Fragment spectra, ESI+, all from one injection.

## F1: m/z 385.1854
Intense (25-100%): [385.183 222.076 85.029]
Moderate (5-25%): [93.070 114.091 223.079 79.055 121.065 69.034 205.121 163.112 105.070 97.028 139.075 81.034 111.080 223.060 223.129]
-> Fragments with one fitting formula: 114.091 C6H12NO+, 105.070 C8H9+, 97.028 C5H5O2+, 93.070 C7H9+, 85.029 C4H5O2+, 81.034 C5H5O+, 79.055 C6H7+, 69.034 C4H5O+. Eluted at 124 s.

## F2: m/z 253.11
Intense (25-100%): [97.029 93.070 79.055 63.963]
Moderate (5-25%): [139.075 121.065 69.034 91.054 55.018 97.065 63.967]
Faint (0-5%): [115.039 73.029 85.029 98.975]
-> Fragments with one fitting formula: 97.065 C6H9O+, 93.070 C7H9+, 91.054 C7H7+, 79.055 C6H7+, 69.034 C4H5O+, 55.018 C3H3O+. Eluted at 126 s.

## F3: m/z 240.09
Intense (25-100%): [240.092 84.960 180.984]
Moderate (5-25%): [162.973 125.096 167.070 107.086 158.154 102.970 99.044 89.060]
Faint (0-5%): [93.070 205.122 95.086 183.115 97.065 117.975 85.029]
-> Likely inorganic or metal-containing ion. (p = 0.80). Eluted at 128 s.

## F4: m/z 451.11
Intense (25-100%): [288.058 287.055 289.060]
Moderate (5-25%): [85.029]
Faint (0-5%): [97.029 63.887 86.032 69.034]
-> Fragments with one fitting formula: 85.029 C4H5O2+. Eluted at 129 s.

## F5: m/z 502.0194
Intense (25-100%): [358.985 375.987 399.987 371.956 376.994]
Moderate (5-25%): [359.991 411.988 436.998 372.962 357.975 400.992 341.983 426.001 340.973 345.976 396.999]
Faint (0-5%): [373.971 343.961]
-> Likely inorganic or metal-containing ion. (p = 0.80). Eluted at 131 s.

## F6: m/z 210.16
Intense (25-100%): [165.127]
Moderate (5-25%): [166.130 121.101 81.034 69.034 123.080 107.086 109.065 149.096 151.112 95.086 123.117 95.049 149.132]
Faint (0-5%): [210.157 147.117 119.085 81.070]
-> Fragments with one fitting formula: 149.132 C11H17+, 123.117 C9H15+, 123.080 C8H11O+, 109.065 C7H9O+, 107.086 C8H11+, 95.086 C7H11+, 95.049 C6H7O+, 81.034 C5H5O+, 69.034 C4H5O+. Eluted at 132 s.

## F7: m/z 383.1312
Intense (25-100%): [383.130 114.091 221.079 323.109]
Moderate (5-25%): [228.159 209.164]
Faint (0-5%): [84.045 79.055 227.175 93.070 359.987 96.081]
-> Fragments with one fitting formula: 114.091 C6H12NO+. Eluted at 134 s.

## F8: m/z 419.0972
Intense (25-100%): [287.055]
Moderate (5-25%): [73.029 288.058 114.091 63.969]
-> Fragments with one fitting formula: 114.091 C6H12NO+, 73.029 C3H5O2+. Eluted at 135 s.

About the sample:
Sample origin: Euphorbiaceae
MS platform: Q-Exactive Plus
Preparation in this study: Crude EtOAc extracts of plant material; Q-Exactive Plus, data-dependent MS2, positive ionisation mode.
Method: Q-Exactive Plus, ddMS2, positive mode
Setting: New Caledonia
Extract: ethyl acetate
Material: plant crude extract
Project: New Caledonian Euphorbiaceae part1
MassIVE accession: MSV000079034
